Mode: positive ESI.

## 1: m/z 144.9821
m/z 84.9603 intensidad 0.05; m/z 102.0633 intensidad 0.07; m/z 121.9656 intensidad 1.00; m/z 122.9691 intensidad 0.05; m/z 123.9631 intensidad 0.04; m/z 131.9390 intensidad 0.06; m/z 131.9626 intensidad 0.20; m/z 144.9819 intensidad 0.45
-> Likely inorganic or metal-containing ion. Confidence 0.80. tR 8.3 min.

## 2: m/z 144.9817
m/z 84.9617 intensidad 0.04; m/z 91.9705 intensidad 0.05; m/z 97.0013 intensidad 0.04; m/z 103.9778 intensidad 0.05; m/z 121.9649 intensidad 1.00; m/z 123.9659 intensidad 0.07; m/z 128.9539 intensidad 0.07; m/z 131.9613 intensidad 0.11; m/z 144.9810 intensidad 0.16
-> Likely inorganic or metal-containing ion. Confidence 0.80. tR 8.3 min.

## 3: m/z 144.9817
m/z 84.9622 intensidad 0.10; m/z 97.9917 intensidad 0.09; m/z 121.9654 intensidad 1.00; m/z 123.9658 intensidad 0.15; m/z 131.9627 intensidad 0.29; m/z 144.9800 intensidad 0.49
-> Likely inorganic or metal-containing ion. Confidence 0.80. tR 8.2 min.

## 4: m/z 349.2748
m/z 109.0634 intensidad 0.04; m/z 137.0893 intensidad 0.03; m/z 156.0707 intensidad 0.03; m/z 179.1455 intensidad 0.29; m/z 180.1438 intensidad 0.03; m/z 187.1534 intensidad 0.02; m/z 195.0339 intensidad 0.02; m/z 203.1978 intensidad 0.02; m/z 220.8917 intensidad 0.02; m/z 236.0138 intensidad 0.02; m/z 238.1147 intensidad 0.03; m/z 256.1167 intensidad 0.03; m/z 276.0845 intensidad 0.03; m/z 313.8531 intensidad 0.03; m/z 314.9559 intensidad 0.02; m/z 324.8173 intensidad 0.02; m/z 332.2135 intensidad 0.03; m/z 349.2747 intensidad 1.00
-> Ion formula C22H37O3+; adduct and structure open. A better scan would help confirm this. tR 8.3 min.

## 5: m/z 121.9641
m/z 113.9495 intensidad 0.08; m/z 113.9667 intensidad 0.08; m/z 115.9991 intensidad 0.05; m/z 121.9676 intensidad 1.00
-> Likely inorganic or metal-containing ion. A better scan would help confirm this. Confidence 0.73. tR 8.3 min.

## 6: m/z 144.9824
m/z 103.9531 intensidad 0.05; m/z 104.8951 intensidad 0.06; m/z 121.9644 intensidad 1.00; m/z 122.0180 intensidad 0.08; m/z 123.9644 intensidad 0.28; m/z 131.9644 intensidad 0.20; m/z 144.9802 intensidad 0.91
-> Likely inorganic or metal-containing ion. Confidence 0.80. tR 8.3 min.

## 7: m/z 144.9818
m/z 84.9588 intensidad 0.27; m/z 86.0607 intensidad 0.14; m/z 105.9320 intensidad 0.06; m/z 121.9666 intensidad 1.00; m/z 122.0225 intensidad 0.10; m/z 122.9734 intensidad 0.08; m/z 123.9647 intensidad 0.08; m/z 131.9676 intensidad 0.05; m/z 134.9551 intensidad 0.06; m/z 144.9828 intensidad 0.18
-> Likely inorganic or metal-containing ion. Confidence 0.80. tR 8.2 min.

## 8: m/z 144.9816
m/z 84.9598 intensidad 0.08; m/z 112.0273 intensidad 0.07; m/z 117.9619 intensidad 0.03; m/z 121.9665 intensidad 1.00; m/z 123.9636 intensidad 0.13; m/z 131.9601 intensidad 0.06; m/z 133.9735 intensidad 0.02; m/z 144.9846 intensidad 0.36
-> Likely inorganic or metal-containing ion. Confidence 0.80. tR 8.3 min.

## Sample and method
Organism: Citrus medica
MS platform: maXis 4G
Sample: material: leaf; strain: Citron; extract: ethanol
Study: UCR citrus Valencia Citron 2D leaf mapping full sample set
